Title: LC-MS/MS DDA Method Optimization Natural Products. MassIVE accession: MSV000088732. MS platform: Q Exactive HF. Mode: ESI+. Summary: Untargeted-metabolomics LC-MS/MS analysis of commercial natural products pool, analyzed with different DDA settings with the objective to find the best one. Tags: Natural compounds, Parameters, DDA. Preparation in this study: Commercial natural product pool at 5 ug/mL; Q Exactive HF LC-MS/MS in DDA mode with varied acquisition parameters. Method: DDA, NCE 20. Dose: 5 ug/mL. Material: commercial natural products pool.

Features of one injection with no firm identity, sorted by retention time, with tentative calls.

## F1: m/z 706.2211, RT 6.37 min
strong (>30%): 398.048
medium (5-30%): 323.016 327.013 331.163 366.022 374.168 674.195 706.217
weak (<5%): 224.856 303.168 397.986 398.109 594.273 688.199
Ion C33H42BrN5NaO6+, likely [M+Na]+ of C33H42BrN5O6; structure open. Class: Ergoline and derivatives. This ion alone may not settle the call.
Peak formulas, by exact mass: 323.016 = C15H13BrN2Na+; 366.022 = C16H14BrN3NaO+; 398.048 = C17H18BrN3NaO2+; 674.195 = C32H38BrN5NaO5+ loss of CH4O; 706.217 = C33H42BrN5NaO6+ precursor

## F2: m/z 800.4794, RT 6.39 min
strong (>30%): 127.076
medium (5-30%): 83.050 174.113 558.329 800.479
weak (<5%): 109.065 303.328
[M+H]+ of C41H69NO14; a weak lead is CCCCCC(=O)OC1(C)CC(OC2C(C)OC(OC3C(CC=O)CC(C)C(O)C=CC=CCC(C)OC(=O)CC(O)C3OC)C(O)C2N(C)C)OC(C)C1O or something close to it.
Structure candidates for C41H69NO14 [M+H]+, most likely first: Leucomycin A13, CCCCCC(=O)OC1C(C)OC(OC2C(C)OC(OC3C(CC=O)CC(C)C(O)C=CC=CCC(C)OC(=O)CC(O)C3OC)C(O)C2N(C)C)CC1(C)O, p=19%; CCC(=O)OC1CC(=O)OC(C)CC=CC=CC(O)C(C)CC(CC)C(OC2OC(C)C(OC3CC(C)(O)C(OC(=O)CC)C(C)O3)C(N(C)C)C2O)C1OC, p=6%; CCCCCC(=O)OC1(C)CC(OC2C(C)OC(OC3C(CC=O)CC(C)C(O)C=CC=CCC(C)OC(=O)CC(O)C3OC)C(O)C2N(C)C)OC(C)C1O, p=3%; none of these, p=72%
Peak formulas, by exact mass: 83.050 = C5H7O+; 127.076 = C7H11O2+; 174.113 = C8H16NO3+; 558.329 = C28H48NO10+; 800.479 = C41H70NO14+ precursor

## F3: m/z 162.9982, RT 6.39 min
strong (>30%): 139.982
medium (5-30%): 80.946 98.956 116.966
Reads as inorganic or metal-containing ion.

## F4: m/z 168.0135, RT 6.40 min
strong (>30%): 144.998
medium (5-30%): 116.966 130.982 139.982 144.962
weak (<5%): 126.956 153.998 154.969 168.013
Reads as inorganic or metal-containing ion.

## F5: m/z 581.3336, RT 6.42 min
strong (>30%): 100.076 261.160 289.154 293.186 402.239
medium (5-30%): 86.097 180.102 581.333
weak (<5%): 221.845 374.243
Likely COC(=O)C(Cc1ccccc1)NC(=O)C(CC(C)C)NC(=O)C(CCc1ccccc1)NC(=O)CN1CCOCC1 or a close isomer (C32H44N4O6, [M+H]+).
Structure candidates for C32H44N4O6 [M+H]+, most likely first: COC(=O)C(Cc1ccccc1)NC(=O)C(CC(C)C)NC(=O)C(CCc1ccccc1)NC(=O)CN1CCOCC1, p=72%; none of these, p=28%
Peak formulas, by exact mass: 86.097 = C5H12N+; 100.076 = C5H10NO+; 180.102 = C10H14NO2+; 261.160 = C15H21N2O2+; 289.154 = C16H21N2O3+; 293.186 = C16H25N2O3+; 402.239 = C22H32N3O4+; 581.333 = C32H45N4O6+ precursor

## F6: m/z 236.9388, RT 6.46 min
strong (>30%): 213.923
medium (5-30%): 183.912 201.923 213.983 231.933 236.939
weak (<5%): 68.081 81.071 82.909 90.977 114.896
Reads as inorganic or metal-containing ion.

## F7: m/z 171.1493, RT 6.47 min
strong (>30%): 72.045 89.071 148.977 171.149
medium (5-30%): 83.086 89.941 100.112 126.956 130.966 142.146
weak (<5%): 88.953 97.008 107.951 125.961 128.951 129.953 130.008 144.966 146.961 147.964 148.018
[M+H]+ of C9H18N2O; best candidate, uncertain: 3-Cyclohexyl-1,1-dimethylurea, CN(C)C(=O)NC1CCCCC1.
Structure candidates for C9H18N2O [M+H]+, most likely first: 3-Cyclohexyl-1,1-dimethylurea, CN(C)C(=O)NC1CCCCC1, p=58%; none of these, p=42%
Peak formulas, by exact mass: 72.045 = C3H6NO+ loss of C6H13N; 83.086 = C6H11+ loss of C3H8N2O; 89.071 = C3H9N2O+ loss of C6H10; 100.112 = C6H14N+ loss of C3H5NO; 171.149 = C9H19N2O+ precursor

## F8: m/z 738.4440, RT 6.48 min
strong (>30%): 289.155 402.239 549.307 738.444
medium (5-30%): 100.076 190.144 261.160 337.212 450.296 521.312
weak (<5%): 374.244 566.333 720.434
[M+H]+ of C40H59N5O8; a weak lead is CC(C)CC(NC(=O)C(CCc1ccccc1)NC(=O)CN1CCOCC1)C(=O)NC(Cc1ccccc1)C(=O)NC(CC(C)C)C(=O)C(C)(O)CO or something close to it.
Structure candidates for C40H59N5O8 [M+H]+, most likely first: CC(C)CC(NC(=O)C(CCc1ccccc1)NC(=O)CN1CCOCC1)C(=O)NC(Cc1ccccc1)C(=O)NC(CC(C)C)C(=O)C(C)(O)CO, p=39%; CC(C)CC(NC(=O)C(CCc1ccccc1)NC(=O)CN1CCOCC1)C(=O)NC(Cc1ccccc1)C(=O)NC(CC(C)C)C(O)C1(CO)CO1 (in silico), p=3%; none of these, p=58%
Peak formulas, by exact mass: 100.076 = C5H10NO+; 190.144 = C9H20NO3+; 261.160 = C15H21N2O2+; 289.155 = C16H21N2O3+; 337.212 = C18H29N2O4+; 402.239 = C22H32N3O4+; 450.296 = C24H40N3O5+; 549.307 = C31H41N4O5+; 738.444 = C40H60N5O8+ precursor

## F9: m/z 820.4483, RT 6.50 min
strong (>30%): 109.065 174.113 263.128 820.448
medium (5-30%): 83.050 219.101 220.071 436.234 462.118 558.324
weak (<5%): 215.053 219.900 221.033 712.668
Ion C43H66NO14+, likely [M+H]+ of C43H65NO14; structure open. A better scan would help confirm this.
Structure candidates for C43H65NO14 [M+H]+, most likely first: COC1C(O)CC(=O)OC(C)CC=CC=CC(O)C(C)CC(CC=O)C1OC1OC(C)C(OC2CC(C)(O)C(OC(=O)Cc3ccccc3)C(C)O2)C(N(C)C)C1O (in silico), p=16%; none of these, p=84%
Peak formulas, by exact mass: 83.050 = C5H7O+; 109.065 = C7H9O+; 174.113 = C8H16NO3+; 219.101 = C13H15O3+; 263.128 = C15H19O4+; 436.234 = C23H34NO7+; 820.448 = C43H66NO14+ precursor

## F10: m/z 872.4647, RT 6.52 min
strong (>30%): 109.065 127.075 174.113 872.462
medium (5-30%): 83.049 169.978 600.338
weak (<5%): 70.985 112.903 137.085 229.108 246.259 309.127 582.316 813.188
[M+H]+ of C43H69NO17; a weak lead is CCC(=O)OC1C=CC2OC2CC(C)OC(=O)CC(OC(C)=O)C(OC)C(OC2OC(C)C(OC3CC(C)(O)C(OC(=O)CC)C(C)O3)C(N(C)C)C2O)C(CC=O)CC1C or something close to it. Class: Carboxylic acids and derivatives.
Structure candidates for C43H69NO17 [M+H]+, most likely first: CCC(=O)OC1C=CC2OC2CC(C)OC(=O)CC(OC(C)=O)C(OC)C(OC2OC(C)C(OC3CC(C)(O)C(OC(=O)CC)C(C)O3)C(N(C)C)C2O)C(CC=O)CC1C, p=21%; CCC(=O)OC1C=CC2OC2CC(C)OC(=O)CC(OC(=O)CC)C(OC)C(OC2OC(C)C(OC3CC(C)(O)C(OC(C)=O)C(C)O3)C(N(C)C)C2O)C(CC=O)CC1C, p=9%; none of these, p=70%
Peak formulas, by exact mass: 83.049 = C5H7O+; 109.065 = C7H9O+; 127.075 = C7H11O2+; 174.113 = C8H16NO3+; 600.338 = C30H50NO11+; 872.462 = C43H70NO17+ precursor

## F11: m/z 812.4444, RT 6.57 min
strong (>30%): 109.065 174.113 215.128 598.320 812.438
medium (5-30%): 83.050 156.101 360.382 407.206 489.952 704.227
[M+H]+ of C41H65NO15; a weak lead is Midecamycin A3, CCC(=O)OC1CC(=O)OC(C)CC=CC=CC(=O)C(C)CC(CC=O)C(OC2OC(C)C(OC3CC(C)(O)C(OC(=O)CC)C(C)O3)C(N(C)C)C2O)C1OC or something close to it.
Peak formulas, by exact mass: 83.050 = C5H7O+; 109.065 = C7H9O+; 174.113 = C8H16NO3+; 215.128 = C11H19O4+; 407.206 = C22H31O7+; 812.438 = C41H66NO15+ precursor

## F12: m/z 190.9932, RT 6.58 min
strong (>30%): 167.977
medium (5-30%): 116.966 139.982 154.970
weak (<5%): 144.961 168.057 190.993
Reads as inorganic or metal-containing ion.

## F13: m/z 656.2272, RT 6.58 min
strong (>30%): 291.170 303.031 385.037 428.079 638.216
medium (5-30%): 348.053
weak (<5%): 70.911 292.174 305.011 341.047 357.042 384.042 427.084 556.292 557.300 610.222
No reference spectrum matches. Tentative formulas, best first: C32H38N3O10S+ (93% of fragment height). Mass differences fit H2O to 638.216.

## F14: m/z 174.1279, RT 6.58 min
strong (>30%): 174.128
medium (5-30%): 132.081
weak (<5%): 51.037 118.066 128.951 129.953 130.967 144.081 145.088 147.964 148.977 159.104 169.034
The ion is C12H16N+. A better scan would help confirm this.

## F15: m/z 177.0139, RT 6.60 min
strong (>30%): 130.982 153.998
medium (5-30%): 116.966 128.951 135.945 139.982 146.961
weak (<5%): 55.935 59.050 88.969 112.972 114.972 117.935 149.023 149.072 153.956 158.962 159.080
Reads as inorganic or metal-containing ion.
